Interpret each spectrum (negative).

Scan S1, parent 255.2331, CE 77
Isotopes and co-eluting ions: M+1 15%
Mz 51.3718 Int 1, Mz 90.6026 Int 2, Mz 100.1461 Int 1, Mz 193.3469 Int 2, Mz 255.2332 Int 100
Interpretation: Composition C16H31O2-; not identified further. A better scan would help confirm this. RT 5.3 min.

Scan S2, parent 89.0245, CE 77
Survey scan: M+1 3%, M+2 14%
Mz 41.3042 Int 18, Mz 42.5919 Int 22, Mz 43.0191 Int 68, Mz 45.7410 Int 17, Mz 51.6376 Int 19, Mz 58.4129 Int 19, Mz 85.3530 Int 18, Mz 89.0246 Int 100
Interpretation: Composition C3H5O3-; not identified further. A better scan would help confirm this. RT 5.3 min.

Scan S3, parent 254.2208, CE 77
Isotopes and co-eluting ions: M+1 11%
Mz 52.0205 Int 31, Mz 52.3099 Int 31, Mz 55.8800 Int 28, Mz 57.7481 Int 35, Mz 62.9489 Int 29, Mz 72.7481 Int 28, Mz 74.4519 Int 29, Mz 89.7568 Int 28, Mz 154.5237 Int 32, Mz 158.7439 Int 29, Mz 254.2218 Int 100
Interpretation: Best ion formula, uncertain: C16H29O2-. What was isolated is the M+1 isotope of that ion. RT 5.3 min.

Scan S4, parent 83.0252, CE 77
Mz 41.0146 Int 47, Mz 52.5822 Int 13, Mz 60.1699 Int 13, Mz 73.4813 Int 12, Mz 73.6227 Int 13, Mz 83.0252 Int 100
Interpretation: Composition C3H3N2O-; not identified further. A better scan would help confirm this. RT 5.3 min.

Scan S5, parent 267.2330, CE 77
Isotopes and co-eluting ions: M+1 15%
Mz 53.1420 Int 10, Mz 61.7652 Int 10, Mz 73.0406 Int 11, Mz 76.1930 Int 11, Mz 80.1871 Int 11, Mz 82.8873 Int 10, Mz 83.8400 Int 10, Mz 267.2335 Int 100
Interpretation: Best ion formula, uncertain: C17H31O2-. A better scan would help confirm this. RT 5.3 min.

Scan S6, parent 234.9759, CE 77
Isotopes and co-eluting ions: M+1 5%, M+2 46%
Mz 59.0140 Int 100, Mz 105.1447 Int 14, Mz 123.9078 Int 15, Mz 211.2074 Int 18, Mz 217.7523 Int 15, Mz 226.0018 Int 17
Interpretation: Likely inorganic or metal-containing ion. A better scan would help confirm this. RT 5.3 min.

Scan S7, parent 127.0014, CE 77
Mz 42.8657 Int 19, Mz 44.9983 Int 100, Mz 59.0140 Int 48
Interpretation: Probably not a sample metabolite as such: salt cluster ion, C3H4O4Na-. RT 5.3 min.

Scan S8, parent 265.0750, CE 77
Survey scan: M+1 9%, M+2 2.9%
Mz 55.0530 Int 15, Mz 59.0139 Int 100 [C2H3O2-], Mz 70.7326 Int 14, Mz 99.7574 Int 17, Mz 119.2757 Int 15, Mz 182.2294 Int 18
Interpretation: Likely formula C10H18O6S ([M-H]-, ion C10H17O6S-). A better scan would help confirm this. RT 5.3 min.

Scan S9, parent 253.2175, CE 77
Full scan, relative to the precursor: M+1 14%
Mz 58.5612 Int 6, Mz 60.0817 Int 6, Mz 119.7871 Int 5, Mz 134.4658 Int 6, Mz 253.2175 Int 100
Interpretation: Composition C16H29O2-; not identified further. A better scan would help confirm this. RT 5.3 min.

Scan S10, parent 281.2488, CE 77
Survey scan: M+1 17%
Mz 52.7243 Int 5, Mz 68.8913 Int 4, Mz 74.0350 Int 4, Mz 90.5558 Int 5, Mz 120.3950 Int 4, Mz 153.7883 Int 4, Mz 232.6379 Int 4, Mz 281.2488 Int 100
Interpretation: Composition C18H33O2-; not identified further. A better scan would help confirm this. RT 5.3 min.

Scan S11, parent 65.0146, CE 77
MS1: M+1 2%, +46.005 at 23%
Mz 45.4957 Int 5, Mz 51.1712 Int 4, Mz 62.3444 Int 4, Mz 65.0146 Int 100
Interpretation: Best ion formula, uncertain: C3HN2-. A better scan would help confirm this. RT 5.3 min.

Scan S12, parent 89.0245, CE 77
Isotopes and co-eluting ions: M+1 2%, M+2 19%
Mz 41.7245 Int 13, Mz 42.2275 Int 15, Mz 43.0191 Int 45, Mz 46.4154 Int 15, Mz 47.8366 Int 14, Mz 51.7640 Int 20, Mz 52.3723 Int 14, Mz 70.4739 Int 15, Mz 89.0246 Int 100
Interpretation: Composition C3H5O3-; not identified further. A better scan would help confirm this. RT 5.4 min.

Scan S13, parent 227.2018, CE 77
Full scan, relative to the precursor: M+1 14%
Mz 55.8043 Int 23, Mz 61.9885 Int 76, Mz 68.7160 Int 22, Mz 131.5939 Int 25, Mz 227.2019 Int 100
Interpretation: Composition C14H27O2-; not identified further. A better scan would help confirm this. Much of the strong signal is not assigned to this ion. RT 5.4 min.

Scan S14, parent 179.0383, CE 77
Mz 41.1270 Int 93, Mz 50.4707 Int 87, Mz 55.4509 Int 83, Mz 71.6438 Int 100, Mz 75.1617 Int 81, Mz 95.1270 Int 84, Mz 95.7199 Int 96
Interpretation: Best ion formula, uncertain: C6H11O4S-. This ion alone may not settle the call. Much of the strong signal is not assigned to this ion. RT 5.4 min.

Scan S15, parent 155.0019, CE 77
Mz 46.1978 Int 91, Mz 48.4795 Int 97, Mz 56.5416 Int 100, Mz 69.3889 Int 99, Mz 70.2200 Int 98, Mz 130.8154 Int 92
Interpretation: Best ion formula, uncertain: C3H7O5S-. This ion alone may not settle the call. Much of the strong signal is not assigned to this ion. RT 5.4 min.

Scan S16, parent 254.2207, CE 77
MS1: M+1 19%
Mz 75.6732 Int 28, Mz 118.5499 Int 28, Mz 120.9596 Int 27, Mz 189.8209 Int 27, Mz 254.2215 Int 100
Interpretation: Best ion formula, uncertain: C16H29O2-. What was isolated is the M+1 isotope of that ion. RT 5.4 min.

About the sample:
MS platform: Thermo Orbitrap Exploris 240
Run type: blank
Sample: material: Bacterial cells
Title: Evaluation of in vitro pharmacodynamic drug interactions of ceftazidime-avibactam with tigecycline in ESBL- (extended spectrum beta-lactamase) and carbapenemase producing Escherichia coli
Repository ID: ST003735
